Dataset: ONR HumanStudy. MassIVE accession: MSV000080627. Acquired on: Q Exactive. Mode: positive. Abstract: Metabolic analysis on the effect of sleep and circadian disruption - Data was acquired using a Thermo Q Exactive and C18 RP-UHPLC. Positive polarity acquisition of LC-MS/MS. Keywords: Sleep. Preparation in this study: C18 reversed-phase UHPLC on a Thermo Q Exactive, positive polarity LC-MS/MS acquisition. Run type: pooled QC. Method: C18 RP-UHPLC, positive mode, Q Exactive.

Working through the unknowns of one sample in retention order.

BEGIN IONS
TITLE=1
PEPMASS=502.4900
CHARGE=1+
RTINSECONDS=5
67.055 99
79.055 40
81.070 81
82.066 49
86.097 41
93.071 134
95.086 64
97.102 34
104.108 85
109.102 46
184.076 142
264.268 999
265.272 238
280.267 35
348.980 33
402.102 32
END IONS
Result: No formula scored well. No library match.

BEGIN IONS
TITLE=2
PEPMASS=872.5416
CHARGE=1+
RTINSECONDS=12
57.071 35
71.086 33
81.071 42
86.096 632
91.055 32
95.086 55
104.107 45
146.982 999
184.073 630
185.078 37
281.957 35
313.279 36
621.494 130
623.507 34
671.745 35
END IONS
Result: No formula scored well. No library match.

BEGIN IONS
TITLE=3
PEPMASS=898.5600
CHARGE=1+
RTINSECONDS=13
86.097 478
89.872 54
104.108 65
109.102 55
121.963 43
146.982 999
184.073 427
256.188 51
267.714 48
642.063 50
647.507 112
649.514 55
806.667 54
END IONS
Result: No formula scored well. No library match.

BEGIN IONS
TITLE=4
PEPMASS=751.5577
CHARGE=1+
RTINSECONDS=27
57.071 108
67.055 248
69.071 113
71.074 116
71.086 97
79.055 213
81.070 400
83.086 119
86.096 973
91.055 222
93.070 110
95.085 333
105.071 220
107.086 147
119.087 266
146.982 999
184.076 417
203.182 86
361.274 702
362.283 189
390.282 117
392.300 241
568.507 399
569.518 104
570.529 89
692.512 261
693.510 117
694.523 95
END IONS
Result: No formula scored well. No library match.

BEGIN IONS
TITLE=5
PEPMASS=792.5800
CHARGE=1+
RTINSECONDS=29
86.096 170 C5H12N+
125.000 40
146.982 140
184.073 999 C5H15NO4P+
185.077 30
END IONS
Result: Tentative composition C42H83NO10P+.

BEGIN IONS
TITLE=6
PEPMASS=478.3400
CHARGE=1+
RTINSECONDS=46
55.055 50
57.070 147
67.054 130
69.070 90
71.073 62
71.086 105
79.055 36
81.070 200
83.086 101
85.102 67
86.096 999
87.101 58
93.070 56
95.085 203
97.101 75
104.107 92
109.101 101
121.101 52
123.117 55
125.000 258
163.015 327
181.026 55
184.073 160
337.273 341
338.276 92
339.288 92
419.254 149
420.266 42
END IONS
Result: No formula scored well. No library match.

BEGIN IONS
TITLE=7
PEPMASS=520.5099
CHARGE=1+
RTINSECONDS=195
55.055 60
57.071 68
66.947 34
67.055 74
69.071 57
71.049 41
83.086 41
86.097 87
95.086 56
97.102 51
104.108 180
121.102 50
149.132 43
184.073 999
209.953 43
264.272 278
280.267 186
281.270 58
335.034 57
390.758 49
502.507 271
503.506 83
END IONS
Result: No formula scored well. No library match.

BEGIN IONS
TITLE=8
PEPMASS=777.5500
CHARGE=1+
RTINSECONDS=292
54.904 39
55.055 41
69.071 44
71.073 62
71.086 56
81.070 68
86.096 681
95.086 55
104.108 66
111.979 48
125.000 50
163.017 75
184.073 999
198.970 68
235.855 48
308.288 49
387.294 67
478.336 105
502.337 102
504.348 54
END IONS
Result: No formula scored well. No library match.

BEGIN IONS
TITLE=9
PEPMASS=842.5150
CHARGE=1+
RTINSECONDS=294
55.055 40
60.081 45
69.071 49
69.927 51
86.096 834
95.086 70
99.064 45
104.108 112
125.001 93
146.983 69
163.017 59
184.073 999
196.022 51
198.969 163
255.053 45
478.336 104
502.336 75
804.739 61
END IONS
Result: No formula scored well. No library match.

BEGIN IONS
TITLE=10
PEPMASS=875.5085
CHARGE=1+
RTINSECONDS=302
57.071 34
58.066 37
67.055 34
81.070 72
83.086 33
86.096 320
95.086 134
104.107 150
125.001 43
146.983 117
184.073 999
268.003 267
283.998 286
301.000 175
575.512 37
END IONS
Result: No formula scored well. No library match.

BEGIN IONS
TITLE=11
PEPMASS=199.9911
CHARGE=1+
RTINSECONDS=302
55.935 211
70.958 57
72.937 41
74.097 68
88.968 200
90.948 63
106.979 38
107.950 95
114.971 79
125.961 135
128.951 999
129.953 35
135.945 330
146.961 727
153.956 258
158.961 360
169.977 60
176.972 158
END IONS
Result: Likely inorganic or metal-containing ion.

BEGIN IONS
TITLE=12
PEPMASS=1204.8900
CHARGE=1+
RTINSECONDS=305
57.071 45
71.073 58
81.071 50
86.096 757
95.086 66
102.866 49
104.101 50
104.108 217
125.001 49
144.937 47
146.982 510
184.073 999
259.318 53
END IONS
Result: No formula scored well. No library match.

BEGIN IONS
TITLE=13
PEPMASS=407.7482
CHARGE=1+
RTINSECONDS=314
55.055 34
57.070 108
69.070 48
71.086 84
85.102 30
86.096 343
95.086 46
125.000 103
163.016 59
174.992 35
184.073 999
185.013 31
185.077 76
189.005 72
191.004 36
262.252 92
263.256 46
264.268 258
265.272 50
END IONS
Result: No formula scored well. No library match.

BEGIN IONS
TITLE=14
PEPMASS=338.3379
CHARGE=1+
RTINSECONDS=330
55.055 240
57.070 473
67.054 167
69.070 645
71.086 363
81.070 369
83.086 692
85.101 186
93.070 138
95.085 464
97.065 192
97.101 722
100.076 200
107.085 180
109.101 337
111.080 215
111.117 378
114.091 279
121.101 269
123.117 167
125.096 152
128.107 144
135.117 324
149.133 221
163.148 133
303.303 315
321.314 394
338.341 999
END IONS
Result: No formula scored well. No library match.

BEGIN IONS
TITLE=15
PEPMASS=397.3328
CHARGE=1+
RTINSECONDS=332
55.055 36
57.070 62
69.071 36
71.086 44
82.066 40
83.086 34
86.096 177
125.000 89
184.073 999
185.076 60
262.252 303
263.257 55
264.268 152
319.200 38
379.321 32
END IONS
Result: Ranked ion formulas (unconfirmed): C25H41N4+, score 0.11. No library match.

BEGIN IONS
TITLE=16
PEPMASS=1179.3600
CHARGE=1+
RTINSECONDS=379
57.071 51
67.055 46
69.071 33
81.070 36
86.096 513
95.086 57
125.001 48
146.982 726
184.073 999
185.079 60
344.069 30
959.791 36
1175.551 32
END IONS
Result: No formula scored well. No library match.

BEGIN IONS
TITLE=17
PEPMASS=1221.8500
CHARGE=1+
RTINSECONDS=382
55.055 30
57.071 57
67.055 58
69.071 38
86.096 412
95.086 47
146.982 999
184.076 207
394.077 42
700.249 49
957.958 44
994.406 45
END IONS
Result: No formula scored well. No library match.

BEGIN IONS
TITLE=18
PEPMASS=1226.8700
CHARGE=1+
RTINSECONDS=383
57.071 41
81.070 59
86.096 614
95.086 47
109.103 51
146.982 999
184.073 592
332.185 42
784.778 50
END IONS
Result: No formula scored well. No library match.

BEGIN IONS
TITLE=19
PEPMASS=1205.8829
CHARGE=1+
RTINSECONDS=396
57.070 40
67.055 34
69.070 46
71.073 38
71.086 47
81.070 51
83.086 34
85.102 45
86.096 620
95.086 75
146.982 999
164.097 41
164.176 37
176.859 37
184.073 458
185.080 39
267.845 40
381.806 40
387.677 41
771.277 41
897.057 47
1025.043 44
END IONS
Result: No formula scored well. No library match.
